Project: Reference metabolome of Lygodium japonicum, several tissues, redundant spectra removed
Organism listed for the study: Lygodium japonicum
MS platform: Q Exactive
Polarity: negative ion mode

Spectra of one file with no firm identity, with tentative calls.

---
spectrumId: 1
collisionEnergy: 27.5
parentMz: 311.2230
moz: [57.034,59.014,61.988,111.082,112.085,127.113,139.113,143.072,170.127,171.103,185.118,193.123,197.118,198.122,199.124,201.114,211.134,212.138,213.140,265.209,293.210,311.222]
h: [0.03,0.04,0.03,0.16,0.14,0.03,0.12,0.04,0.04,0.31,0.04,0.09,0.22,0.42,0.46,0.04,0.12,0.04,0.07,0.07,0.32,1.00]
Ion C18H31O4-, likely [M-H]- of C18H32O4; structure open.

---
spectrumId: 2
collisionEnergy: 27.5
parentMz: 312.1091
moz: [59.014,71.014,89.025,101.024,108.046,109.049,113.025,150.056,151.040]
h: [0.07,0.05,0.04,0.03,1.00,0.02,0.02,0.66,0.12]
[M-H]- of C14H19NO7; a weak lead is CC(=O)Nc1ccccc1OC1OC(CO)C(O)C(O)C1O or something close to it.
Fragment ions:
  151.040 = C8H7O3- loss of C6H11NO4
  150.056 = C8H8NO2- loss of C6H10O5
  108.046 = C6H6NO-
  71.014 = C3H3O2-
  59.014 = C2H3O2-
Ranked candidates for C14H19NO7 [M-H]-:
  CC(=O)Nc1ccccc1OC1OC(CO)C(O)C(O)C1O 0.31
  something else 0.69

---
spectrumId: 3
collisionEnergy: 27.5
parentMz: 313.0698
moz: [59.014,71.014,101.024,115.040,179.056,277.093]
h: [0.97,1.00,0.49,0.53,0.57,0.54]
Ion formula probably C11H18ClO8-.
Fragment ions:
  277.093 = C11H17O8- loss of HCl
  179.056 = C6H11O6- loss of C5H7ClO2
  115.040 = C5H7O3- loss of C6H11ClO5
  101.024 = C4H5O3-
  71.014 = C3H3O2-
  59.014 = C2H3O2-

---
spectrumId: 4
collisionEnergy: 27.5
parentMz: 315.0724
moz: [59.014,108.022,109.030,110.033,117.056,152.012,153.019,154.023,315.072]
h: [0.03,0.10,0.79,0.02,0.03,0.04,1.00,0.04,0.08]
[M-H]- of C13H16O9; a weak lead is 2,3-dihydroxybenzoic acid 3-O-glucoside, O=C(O)c1cccc(OC2OC(CO)C(O)C(O)C2O)c1O or something close to it.
Fragment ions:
  315.072 = C13H15O9- (precursor)
  153.019 = C7H5O4- loss of C6H10O5
  109.030 = C6H5O2-
Ranked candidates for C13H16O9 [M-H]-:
  2,3-dihydroxybenzoic acid 3-O-glucoside, O=C(O)c1cccc(OC2OC(CO)C(O)C(O)C2O)c1O 0.18
  Protocatechuic acid 3-glucoside, O=C(O)c1ccc(O)c(OC2OC(CO)C(O)C(O)C2O)c1 0.09
  Protocatechuic acid 4-O-beta-glucoside, O=C(O)c1ccc(OC2OC(CO)C(O)C(O)C2O)c(O)c1 0.06
  something else 0.67

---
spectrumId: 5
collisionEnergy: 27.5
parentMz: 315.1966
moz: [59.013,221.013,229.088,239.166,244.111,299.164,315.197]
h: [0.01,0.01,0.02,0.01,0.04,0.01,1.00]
Ion C20H27O3-, likely [M-H]- of C20H28O3; structure open.
Fragment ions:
  315.197 = C20H27O3- (precursor)
  244.111 = C15H16O3-•
  239.166 = C14H23O3- loss of C6H4
  229.088 = C14H13O3- loss of C6H14
  59.013 = C2H3O2-
Ranked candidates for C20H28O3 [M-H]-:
  Royleanone, CC(C)C1=C(O)C2=C(C(=O)C1=O)C1(C)CCCC(C)(C)C1CC2 0.30
  CC(C)c1cc(O)c2c(c1O)C(=O)CC1C(C)(C)CCCC21C 0.15
  11-Hydroxysugiol, CC(C)c1cc2c(c(O)c1O)C1(C)CCCC(C)(C)C1CC2=O 0.12
  something else 0.43

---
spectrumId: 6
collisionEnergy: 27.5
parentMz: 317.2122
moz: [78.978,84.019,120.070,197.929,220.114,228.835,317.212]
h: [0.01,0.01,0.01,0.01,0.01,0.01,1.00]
Ion C20H29O3-, likely [M-H]- of C20H30O3; structure open.

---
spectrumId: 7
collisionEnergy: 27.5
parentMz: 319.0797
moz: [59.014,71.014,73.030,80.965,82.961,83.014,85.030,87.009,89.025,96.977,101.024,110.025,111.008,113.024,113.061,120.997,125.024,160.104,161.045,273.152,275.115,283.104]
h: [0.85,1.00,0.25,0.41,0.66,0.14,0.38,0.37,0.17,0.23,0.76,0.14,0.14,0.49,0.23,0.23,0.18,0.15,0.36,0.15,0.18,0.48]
Ion formula probably C10H20ClO9-.
Fragment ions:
  283.104 = C10H19O9- loss of HCl
  161.045 = C6H9O5- loss of C4H11ClO4
  125.024 = C6H5O3- loss of C4H15ClO6
  113.061 = C6H9O2-
  113.024 = C5H5O3-
  111.008 = C5H3O3-
  101.024 = C4H5O3-
  89.025 = C3H5O3-
  87.009 = C3H3O3-
  85.030 = C4H5O2-
  83.014 = C4H3O2-
  73.030 = C3H5O2-
  71.014 = C3H3O2-
  59.014 = C2H3O2-
Ranked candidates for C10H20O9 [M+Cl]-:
  1-o-beta-d-mannopyranosyl-d-erythritol, OCC(O)C(O)COC1OC(CO)C(O)C(O)C1O 0.46
  something else 0.54

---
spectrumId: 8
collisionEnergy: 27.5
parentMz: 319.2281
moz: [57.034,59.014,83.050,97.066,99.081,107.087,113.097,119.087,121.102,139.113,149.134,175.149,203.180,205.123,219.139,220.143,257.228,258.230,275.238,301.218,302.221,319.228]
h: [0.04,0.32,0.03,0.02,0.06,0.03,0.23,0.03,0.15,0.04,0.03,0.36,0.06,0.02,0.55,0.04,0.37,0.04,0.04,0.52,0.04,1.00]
A weak lead: FA 20:4;O, C20H32O3, [M-H]-.
Fragment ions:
  319.228 = C20H31O3- (precursor)
  301.218 = C20H29O2- loss of H2O
  275.238 = C19H31O- loss of CO2
  257.228 = C19H29- loss of CH2O3
  219.139 = C14H19O2- loss of C6H12O
  175.149 = C13H19- loss of C7H12O3
  149.134 = C11H17- loss of C9H14O3
  139.113 = C9H15O- loss of C11H16O2
  121.102 = C9H13- loss of C11H18O3
  119.087 = C9H11-
  113.097 = C7H13O-
  107.087 = C8H11-
  99.081 = C6H11O-
  83.050 = C5H7O-
  59.014 = C2H3O2-
  57.034 = C3H5O-

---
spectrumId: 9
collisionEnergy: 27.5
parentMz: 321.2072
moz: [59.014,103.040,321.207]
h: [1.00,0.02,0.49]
Ion C19H29O4-, likely [M-H]- of C19H30O4; structure open.
Fragment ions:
  321.207 = C19H29O4- (precursor)
  59.014 = C2H3O2-

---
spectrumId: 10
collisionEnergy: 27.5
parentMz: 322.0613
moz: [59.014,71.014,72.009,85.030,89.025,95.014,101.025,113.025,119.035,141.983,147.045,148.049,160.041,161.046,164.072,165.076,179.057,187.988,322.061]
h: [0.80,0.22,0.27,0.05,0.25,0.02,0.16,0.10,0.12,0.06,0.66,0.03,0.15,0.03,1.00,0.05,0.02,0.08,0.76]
Tentative formulas, best first: C11H18NO6P2- (95% of fragment height). Low-mass fragments fit 119.035 C4H7O4-, 113.025 C5H5O3-, 101.025 C4H5O3-, 89.025 C3H5O3-, 72.009 C2H2NO2-, 71.014 C3H3O2-, 59.014 C2H3O2-. Often a marker: 89.025 (lactate); isomers are possible.

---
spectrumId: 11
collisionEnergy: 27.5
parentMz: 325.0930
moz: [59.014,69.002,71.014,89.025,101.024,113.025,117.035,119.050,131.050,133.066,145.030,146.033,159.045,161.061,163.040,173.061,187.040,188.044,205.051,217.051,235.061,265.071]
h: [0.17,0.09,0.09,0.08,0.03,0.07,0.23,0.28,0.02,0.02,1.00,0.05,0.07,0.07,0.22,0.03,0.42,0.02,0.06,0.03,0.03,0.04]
[M-H]- of C15H18O8; a weak lead is O=C(C=Cc1ccc(O)cc1)OC1C(O)OC(CO)C(O)C1O or something close to it.
Fragment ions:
  205.051 = C11H9O4- loss of C4H8O4
  187.040 = C11H7O3- loss of C4H10O5
  163.040 = C9H7O3- loss of C6H10O5
  161.061 = C10H9O2- loss of C5H8O6
  159.045 = C10H7O2- loss of C5H10O6
  145.030 = C9H5O2- loss of C6H12O6
  119.050 = C8H7O-
  117.035 = C8H5O-
  113.025 = C5H5O3-
  89.025 = C3H5O3-
  71.014 = C3H3O2-
  59.014 = C2H3O2-
Ranked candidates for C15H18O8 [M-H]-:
  O=C(C=Cc1ccc(O)cc1)OC1C(O)OC(CO)C(O)C1O 0.21
  O=C(C=Cc1ccc(O)cc1)OC1C(CO)OC(O)C(O)C1O 0.03
  something else 0.76

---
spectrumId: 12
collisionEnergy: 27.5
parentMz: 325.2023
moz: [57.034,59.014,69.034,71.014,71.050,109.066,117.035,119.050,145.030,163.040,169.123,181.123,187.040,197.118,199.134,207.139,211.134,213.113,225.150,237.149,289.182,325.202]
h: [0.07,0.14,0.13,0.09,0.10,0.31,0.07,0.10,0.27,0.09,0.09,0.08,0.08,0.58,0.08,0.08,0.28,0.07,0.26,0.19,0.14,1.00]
A weak lead: FA 18:3;O3, C18H30O5, [M-H]-.
Fragment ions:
  325.202 = C18H29O5- (precursor)
  289.182 = C18H25O3- loss of 2 H2O
  237.149 = C14H21O3- loss of C4H8O2
  225.150 = C13H21O3- loss of C5H8O2
  213.113 = C11H17O4- loss of C7H12O
  211.134 = C12H19O3- loss of C6H10O2
  207.139 = C13H19O2- loss of C5H10O3
  199.134 = C11H19O3- loss of C7H10O2
  197.118 = C11H17O3- loss of C7H12O2
  181.123 = C11H17O2- loss of C7H12O3
  169.123 = C10H17O2- loss of C8H12O3
  163.040 = C9H7O3- loss of C9H22O2
  145.030 = C9H5O2- loss of C9H24O3
  119.050 = C8H7O-
  117.035 = C8H5O-
  109.066 = C7H9O-
  71.050 = C4H7O-
  71.014 = C3H3O2-
  69.034 = C4H5O-
  59.014 = C2H3O2-
  57.034 = C3H5O-

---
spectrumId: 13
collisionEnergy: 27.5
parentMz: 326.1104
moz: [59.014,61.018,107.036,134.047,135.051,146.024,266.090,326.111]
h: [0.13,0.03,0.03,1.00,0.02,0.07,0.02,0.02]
Likely Adenosine, Nc1ncnc2c1ncn2C1OC(CO)C(O)C1O (C10H13N5O4, [M+CH3COO]-).
Fragment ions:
  326.111 = C12H16N5O6- (precursor)
  134.047 = C5H4N5- deprotonated adenine
  59.014 = C2H3O2-
Ranked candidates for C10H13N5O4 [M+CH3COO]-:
  Adenosine, Nc1ncnc2c1ncn2C1OC(CO)C(O)C1O 0.71
  something else 0.29

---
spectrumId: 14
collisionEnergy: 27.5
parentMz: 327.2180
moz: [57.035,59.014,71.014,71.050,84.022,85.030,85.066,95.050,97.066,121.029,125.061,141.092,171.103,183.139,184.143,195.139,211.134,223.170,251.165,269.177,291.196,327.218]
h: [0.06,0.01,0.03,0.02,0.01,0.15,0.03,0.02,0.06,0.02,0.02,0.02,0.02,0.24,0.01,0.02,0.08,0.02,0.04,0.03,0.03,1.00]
Ion C18H31O5-, likely [M-H]- of C18H32O5; structure open. Likely class: Fatty Acyls.
Fragment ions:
  327.218 = C18H31O5- (precursor)
  269.177 = C15H25O4- loss of C3H6O
  223.170 = C14H23O2- loss of C4H8O3
  211.134 = C12H19O3- loss of C6H12O2
  195.139 = C12H19O2- loss of C6H12O3
  183.139 = C11H19O2- loss of C7H12O3
  171.103 = C9H15O3- loss of C9H16O2
  141.092 = C8H13O2- loss of C10H18O3
  125.061 = C7H9O2-
  121.029 = C7H5O2-
  97.066 = C6H9O-
  95.050 = C6H7O-
  85.066 = C5H9O-
  85.030 = C4H5O2-
  71.050 = C4H7O-
  71.014 = C3H3O2-
  59.014 = C2H3O2-
  57.035 = C3H5O-

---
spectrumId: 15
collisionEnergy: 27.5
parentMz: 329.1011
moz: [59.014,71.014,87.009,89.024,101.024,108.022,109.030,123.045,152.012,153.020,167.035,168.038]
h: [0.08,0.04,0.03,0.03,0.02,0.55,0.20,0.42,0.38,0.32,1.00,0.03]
Tentative formulas, best first: C11H22O9P- (93% of fragment height). Assuming C11H22O9P-: main product ions: 167.035 C8H7O4-, 153.020 C7H5O4-, 123.045 C7H7O2-, 109.030 C6H5O2-, 71.014 C3H3O2-, 59.014 C2H3O2-.

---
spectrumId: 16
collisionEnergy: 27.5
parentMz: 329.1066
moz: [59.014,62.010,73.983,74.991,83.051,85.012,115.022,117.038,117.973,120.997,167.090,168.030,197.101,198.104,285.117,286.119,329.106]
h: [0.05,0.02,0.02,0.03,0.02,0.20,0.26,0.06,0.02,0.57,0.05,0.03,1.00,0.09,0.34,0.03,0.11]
Tentative formulas, best first: C15H21O6S- (86% of fragment height). If right, neutral C15H22O6S, [M-H]-. Assuming C15H21O6S-: main product ions: 285.117 C14H21O4S-, 197.101 C11H17OS-, 167.090 C10H15S-, 120.997 C3H5O3S-, 117.038 C5H9OS-, 115.022 C5H7OS-, 85.012 C4H5S-, 59.014 C2H3O2-. Mass differences fit CO2 to 285.117.

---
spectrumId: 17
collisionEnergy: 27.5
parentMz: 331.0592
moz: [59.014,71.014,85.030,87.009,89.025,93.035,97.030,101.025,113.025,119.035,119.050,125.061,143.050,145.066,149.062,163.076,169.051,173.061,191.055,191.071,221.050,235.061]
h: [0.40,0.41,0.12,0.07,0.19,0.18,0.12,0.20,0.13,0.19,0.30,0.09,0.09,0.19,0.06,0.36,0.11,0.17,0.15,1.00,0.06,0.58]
Ion formula probably C14H16ClO7-.
Fragment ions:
  235.061 = C12H11O5- loss of C2H5ClO2
  191.071 = C11H11O3- loss of C3H5ClO4
  173.061 = C11H9O2- loss of C3H7ClO5
  169.051 = C8H9O4- loss of C6H7ClO3
  163.076 = C10H11O2- loss of C4H5ClO5
  149.062 = C9H9O2- loss of C5H7ClO5
  145.066 = C10H9O- loss of C4H7ClO6
  143.050 = C10H7O- loss of C4H9ClO6
  125.061 = C7H9O2-
  119.050 = C8H7O-
  119.035 = C4H7O4-
  113.025 = C5H5O3-
  101.025 = C4H5O3-
  97.030 = C5H5O2-
  93.035 = C6H5O-
  89.025 = C3H5O3-
  87.009 = C3H3O3-
  85.030 = C4H5O2-
  71.014 = C3H3O2-
  59.014 = C2H3O2-

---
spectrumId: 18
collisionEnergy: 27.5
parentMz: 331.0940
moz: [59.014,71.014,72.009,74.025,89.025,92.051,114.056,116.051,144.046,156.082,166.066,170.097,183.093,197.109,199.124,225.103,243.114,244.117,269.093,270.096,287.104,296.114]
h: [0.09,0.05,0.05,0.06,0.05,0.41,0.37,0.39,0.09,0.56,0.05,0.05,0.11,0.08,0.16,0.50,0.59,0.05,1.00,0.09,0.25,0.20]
Ion C16H15N2O6-, likely [M-H]- of C16H16N2O6; structure open.
Fragment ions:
  287.104 = C15H15N2O4- loss of CO2
  269.093 = C15H13N2O3- loss of CH2O3
  243.114 = C14H15N2O2- loss of C2O4
  225.103 = C14H13N2O- loss of C2H2O5
  199.124 = C13H15N2- loss of C3O6
  197.109 = C13H13N2- loss of C3H2O6
  183.093 = C12H11N2- loss of C4H4O6
  170.097 = C12H12N- loss of C4H3NO6
  166.066 = C12H8N- loss of C4H7NO6
  156.082 = C11H10N- loss of C5H5NO6
  144.046 = C9H6NO- loss of C7H9NO5
  116.051 = C8H6N-
  114.056 = C5H8NO2-
  92.051 = C6H6N-
  89.025 = C3H5O3-
  74.025 = C2H4NO2-
  72.009 = C2H2NO2-
  71.014 = C3H3O2-
  59.014 = C2H3O2-
Ranked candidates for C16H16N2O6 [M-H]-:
  O=C(O)CCC1(C(=O)O)NC(C(=O)O)Cc2c1[nH]c1ccccc21 0.14
  something else 0.86

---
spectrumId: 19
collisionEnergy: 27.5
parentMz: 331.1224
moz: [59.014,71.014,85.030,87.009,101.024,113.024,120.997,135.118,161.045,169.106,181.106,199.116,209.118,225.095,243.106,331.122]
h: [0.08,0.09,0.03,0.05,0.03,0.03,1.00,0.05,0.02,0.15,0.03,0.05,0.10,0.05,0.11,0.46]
Ion C15H23O6S-, likely [M-H]- of C15H24O6S; structure open.
Fragment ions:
  331.122 = C15H23O6S- (precursor)
  243.106 = C12H19O3S- loss of C3H4O3
  225.095 = C12H17O2S- loss of C3H6O4
  209.118 = C12H17O3- loss of C3H6O3S
  199.116 = C11H19OS- loss of C4H4O5
  169.106 = C10H17S- loss of C5H6O6
  135.118 = C10H15- loss of C5H8O6S
  120.997 = C3H5O3S-
  87.009 = C3H3O3-
  71.014 = C3H3O2-
  59.014 = C2H3O2-
Ranked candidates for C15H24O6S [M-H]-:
  Thiocladospolide H, CC1CCCCCCC(=O)CC(SCC(O)C(=O)O)C(=O)O1 0.49
  something else 0.51

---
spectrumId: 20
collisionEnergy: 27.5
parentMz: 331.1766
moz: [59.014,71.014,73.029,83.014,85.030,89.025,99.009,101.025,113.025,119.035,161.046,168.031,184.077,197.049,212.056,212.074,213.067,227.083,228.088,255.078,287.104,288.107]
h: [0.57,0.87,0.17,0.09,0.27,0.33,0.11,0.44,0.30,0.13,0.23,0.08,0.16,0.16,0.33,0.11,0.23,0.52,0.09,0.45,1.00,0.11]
Ion C16H27O7-, likely [M-H]- of C16H28O7; structure open.
Fragment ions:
  161.046 = C6H9O5- loss of C10H18O2
  119.035 = C4H7O4-
  113.025 = C5H5O3-
  101.025 = C4H5O3-
  99.009 = C4H3O3-
  89.025 = C3H5O3-
  85.030 = C4H5O2-
  83.014 = C4H3O2-
  73.029 = C3H5O2-
  71.014 = C3H3O2-
  59.014 = C2H3O2-

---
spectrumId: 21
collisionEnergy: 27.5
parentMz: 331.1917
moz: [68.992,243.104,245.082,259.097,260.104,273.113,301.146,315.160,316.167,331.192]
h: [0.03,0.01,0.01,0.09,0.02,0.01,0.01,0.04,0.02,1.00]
Ion C20H27O4-, likely [M-H]- of C20H28O4; structure open.

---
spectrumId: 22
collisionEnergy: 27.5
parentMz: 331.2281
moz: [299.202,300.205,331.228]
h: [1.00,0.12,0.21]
Ion C21H31O3-, likely [M-H]- of C21H32O3; structure open.
Fragment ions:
  331.228 = C21H31O3- (precursor)
  299.202 = C20H27O2- loss of CH4O
